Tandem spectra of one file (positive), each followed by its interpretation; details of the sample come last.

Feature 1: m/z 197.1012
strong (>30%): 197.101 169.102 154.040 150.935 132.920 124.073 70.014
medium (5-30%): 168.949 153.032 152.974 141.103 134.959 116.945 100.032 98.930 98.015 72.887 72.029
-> Not annotated. It comes off at 124 s.

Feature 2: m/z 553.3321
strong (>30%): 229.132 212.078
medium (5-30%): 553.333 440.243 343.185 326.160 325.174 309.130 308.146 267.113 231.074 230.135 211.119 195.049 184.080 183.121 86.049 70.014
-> No annotation. It comes off at 174 s.

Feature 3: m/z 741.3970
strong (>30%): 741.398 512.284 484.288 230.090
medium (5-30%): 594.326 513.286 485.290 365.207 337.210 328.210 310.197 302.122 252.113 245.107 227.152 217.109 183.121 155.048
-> Formula candidates: C40H57N2O11+, score 0.12. It comes off at 181 s.

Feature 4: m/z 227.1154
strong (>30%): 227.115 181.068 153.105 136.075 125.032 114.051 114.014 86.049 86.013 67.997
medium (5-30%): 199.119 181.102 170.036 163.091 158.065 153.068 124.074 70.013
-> Neutral losses: CO to 199.119. It comes off at 147 s.

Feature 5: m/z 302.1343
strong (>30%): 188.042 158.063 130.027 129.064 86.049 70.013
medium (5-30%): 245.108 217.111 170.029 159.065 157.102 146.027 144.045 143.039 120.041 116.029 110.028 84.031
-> By mass alone: 157.102 C12H13+. It comes off at 131 s.

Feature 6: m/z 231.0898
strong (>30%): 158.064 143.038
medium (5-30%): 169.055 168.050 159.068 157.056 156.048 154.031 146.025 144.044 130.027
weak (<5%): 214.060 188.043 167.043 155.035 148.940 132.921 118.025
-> Formula candidates: C8H15N4O2S+, score 0.30. It comes off at 119 s.

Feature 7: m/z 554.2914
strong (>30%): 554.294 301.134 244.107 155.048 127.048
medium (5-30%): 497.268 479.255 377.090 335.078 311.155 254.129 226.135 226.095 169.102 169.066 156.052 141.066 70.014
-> By mass alone: 169.102 C13H13+. It comes off at 121 s.

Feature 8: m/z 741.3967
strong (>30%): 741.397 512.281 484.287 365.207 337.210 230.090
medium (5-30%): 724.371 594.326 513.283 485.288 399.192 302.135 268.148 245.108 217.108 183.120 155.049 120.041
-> Neutral losses: NH3 to 724.371. Formula candidates: C32H61N4O13S+, score 0.11. It comes off at 187 s.

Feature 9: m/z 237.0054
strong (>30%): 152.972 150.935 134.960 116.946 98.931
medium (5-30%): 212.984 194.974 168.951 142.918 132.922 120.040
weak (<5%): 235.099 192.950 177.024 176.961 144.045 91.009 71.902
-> Likely inorganic or metal-containing ion. (p = 0.80). It comes off at 118 s.

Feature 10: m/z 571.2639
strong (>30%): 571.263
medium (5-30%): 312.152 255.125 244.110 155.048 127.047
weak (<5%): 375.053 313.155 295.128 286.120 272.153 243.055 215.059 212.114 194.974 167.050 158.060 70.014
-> Formula candidates: C28H40N2NaO9+, score 0.09. It comes off at 127 s.

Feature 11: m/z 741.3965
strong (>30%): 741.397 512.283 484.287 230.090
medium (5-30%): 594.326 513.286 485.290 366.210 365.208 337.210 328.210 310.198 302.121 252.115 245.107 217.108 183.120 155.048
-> Formula candidates: C32H61N4O13S+, score 0.10. It comes off at 182 s.

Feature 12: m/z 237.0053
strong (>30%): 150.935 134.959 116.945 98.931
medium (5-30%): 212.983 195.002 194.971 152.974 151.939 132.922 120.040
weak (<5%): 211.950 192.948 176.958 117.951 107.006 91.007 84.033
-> Likely inorganic or metal-containing ion. (p = 0.80). It comes off at 114 s.

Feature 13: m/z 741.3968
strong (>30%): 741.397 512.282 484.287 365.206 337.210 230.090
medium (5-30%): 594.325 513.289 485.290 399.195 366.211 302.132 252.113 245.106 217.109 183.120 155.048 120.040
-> Formula candidates: C32H61N4O13S+, score 0.15. It comes off at 185 s.

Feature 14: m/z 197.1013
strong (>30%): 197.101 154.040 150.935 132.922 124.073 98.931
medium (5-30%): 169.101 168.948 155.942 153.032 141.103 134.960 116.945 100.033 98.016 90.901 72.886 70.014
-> Unassigned. It comes off at 122 s.

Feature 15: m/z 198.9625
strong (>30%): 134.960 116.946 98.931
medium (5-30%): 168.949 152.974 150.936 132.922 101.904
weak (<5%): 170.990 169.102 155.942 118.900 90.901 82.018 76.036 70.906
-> Likely inorganic or metal-containing ion. (p = 0.80). It comes off at 262 s.

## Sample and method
Source: Paenibacillus peoriae
MS platform: impact HD
This injection: setting: growth temperature 30 C; extract: methanol; strain: DSM 8320; medium: DSMZ medium 830
Data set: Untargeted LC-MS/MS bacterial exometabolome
Tags: Natural products
